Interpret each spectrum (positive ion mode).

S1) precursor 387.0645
strong (>30%): 387.0642 [C18H15N2O6S+ (precursor)]
medium (5-30%): 106.0656 [C7H8N+] 122.0603 [C7H8NO+] 203.0861 231.0932 [C16H11N2+ (C2H4O6S lost)] 259.0877 [C17H11N2O+ (CH4O5S lost)] 303.3327 369.0553 [C18H13N2O5S+ (H2O lost)]
weak (<5%): 64.9808 219.0915 [C15H11N2+ (C3H4O6S lost)] 305.0953
Call: [M+H]+ of C18H14N2O6S, probably Cc1ccc(N=Nc2c(O)c(C(=O)O)cc3ccccc23)c(S(=O)(=O)O)c1. Likely class: Naphthalenes. (p = 0.82). Eluted at 12.4 min.
Ranked candidates for C18H14N2O6S [M+H]+: Cc1ccc(N=Nc2c(O)c(C(=O)O)cc3ccccc23)c(S(=O)(=O)O)c1 0.82; none of these 0.18

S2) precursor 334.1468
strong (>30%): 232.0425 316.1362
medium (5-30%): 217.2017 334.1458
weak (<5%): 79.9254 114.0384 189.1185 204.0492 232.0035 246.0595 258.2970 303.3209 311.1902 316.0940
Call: Ion C18H24NO3S+, likely [M+H]+ of C18H23NO3S; structure open. Eluted at 12.5 min.

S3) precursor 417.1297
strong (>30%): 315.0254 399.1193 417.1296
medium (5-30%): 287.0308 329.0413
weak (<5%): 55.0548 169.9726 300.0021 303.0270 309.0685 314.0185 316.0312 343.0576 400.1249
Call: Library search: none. Ranked ion formulas (unconfirmed): C20H21N2O8+ 0.86. If right, neutral C20H20N2O8, [M+H]+. Assuming C20H21N2O8+: assigned ions: 399.1193 C20H19N2O7+, 329.0413 C15H9N2O7+, 287.0308 C13H7N2O6+. Neutral losses: H2O to 399.1193. Eluted at 12.5 min.

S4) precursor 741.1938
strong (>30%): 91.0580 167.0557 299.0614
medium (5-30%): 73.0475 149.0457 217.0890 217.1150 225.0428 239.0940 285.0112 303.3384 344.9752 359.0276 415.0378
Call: Reads as siloxane background ion. (p = 0.95). Eluted at 12.6 min.

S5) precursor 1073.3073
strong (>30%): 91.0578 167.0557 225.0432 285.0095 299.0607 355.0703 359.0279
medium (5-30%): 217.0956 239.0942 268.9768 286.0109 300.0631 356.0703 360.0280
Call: Reads as siloxane background ion. (p = 0.95). Eluted at 12.6 min.

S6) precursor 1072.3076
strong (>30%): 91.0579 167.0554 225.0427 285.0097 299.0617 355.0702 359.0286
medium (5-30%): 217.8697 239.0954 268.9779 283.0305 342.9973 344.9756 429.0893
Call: Reads as siloxane background ion. (p = 0.95). Eluted at 12.7 min.

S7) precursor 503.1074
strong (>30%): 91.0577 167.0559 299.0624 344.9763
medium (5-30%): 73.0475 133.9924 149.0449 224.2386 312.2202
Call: Reads as siloxane background ion. (p = 0.95). Eluted at 12.8 min.

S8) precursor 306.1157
strong (>30%): 232.0430 [C12H10NO2S+ (C4H10O lost)] 288.1054 [C16H18NO2S+ (H2O lost)] 306.1147 [C16H20NO3S+ (precursor)]
medium (5-30%): 204.0487 [C11H10NOS+ (C5H10O2 lost)] 288.0717 303.3078 303.3435
weak (<5%): 186.9445
Call: Ion C16H20NO3S+, likely [M+H]+ of C16H19NO3S; structure open. (p = 0.74). Eluted at 12.9 min.

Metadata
Organism: Stanieria cyanosphaera SAG 33.87
Acquired on: Q Exactive HF
Study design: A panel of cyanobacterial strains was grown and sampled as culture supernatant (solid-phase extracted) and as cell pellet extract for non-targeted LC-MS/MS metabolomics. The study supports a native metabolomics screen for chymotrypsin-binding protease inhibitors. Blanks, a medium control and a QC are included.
This injection: method: C18 reverse phase, positive ESI, Q Exactive HF; material: culture supernatant (SPE); extract: solid-phase extraction of supernatant
Data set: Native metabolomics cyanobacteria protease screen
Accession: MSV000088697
